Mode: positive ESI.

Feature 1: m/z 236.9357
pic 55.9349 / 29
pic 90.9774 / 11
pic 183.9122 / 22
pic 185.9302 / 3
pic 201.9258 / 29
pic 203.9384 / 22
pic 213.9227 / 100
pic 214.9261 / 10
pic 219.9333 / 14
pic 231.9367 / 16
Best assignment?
Likely inorganic or metal-containing ion. (p = 0.80). It comes off at 0.1 min.

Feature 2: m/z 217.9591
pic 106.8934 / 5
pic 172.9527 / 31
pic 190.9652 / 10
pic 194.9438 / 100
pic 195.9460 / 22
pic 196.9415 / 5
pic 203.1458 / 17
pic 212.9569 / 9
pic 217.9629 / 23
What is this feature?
Likely inorganic or metal-containing ion. (p = 0.80). It comes off at 0.2 min.

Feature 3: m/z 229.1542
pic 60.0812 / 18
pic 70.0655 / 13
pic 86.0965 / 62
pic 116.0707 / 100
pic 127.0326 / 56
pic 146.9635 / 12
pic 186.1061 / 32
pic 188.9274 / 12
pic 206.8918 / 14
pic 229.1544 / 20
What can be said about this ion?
Main product ions: 116.0707 C5H10NO2+, 86.0965 C5H12N+. [M+H]+ of C11H20N2O3; a weak lead is H-Ile-Pro-OH, CCC(C)C(N)C(=O)N1CCCC1C(=O)O or something close to it. Likely class: Carboxylic acids and derivatives. (p = 0.50). It comes off at 1.0 min.
Structure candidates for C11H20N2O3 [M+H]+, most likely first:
H-Ile-Pro-OH, CCC(C)C(N)C(=O)N1CCCC1C(=O)O 0.10
Leucylproline, CC(C)CC(N)C(=O)N1CCCC1C(=O)O 0.09
something else 0.81

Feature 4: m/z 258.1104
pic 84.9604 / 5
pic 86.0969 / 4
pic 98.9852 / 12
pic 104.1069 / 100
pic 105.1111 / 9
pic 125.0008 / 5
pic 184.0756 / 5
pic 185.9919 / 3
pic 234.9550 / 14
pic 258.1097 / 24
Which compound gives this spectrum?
Ion formula C8H21NO6P+; adduct and structure open. Likely class: Glycerophospholipids. This scan alone may not settle the call. (p = 0.97). It comes off at 1.3 min.

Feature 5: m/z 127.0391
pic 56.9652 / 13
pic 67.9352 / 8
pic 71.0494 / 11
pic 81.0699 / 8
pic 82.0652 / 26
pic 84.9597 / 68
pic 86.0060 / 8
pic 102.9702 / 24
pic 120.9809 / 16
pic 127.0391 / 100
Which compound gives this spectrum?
Ion formula C6H7O3+; adduct and structure open. This ion alone may not settle the call. Some main peaks are unassigned, so the spectrum may be mixed. It comes off at 1.4 min.

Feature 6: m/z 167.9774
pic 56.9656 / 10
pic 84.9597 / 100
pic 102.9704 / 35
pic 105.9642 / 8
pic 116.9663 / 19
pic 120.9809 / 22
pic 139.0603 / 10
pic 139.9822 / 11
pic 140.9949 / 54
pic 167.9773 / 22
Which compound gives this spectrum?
Likely inorganic or metal-containing ion. (p = 0.80). It comes off at 1.5 min.

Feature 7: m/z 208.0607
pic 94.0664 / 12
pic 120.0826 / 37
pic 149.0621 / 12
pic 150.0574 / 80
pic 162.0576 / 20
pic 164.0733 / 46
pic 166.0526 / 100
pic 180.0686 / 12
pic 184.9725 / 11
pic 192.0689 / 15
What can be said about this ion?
Tentative composition C10H10NO4+. This ion alone may not settle the call. Some main peaks are unassigned, so the spectrum may be mixed. It comes off at 2.3 min.

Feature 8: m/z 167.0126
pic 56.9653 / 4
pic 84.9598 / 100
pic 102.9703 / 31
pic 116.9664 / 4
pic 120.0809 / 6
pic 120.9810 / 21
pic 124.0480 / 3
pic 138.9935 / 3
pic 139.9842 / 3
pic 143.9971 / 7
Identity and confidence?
Likely inorganic or metal-containing ion. (p = 0.80). It comes off at 2.4 min.

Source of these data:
Sample origin: Mus musculus
MS platform: Q-Exactive
Preparation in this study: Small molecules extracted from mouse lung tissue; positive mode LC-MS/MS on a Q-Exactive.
Material: lung tissue
Latitude and longitude as deposited: 32.84 N, 117.26 W
Treatment: intermittent hypoxia/hypercapnia (IHH)
Method: positive mode LC-MS/MS, Q-Exactive
Medium: high-fat diet
Time: 4 weeks
Setting: In chamber
Genotype: LDLR knockout
Study: Mouse Lung Tissue Extract
Keywords: Mouse, Lung
Accession: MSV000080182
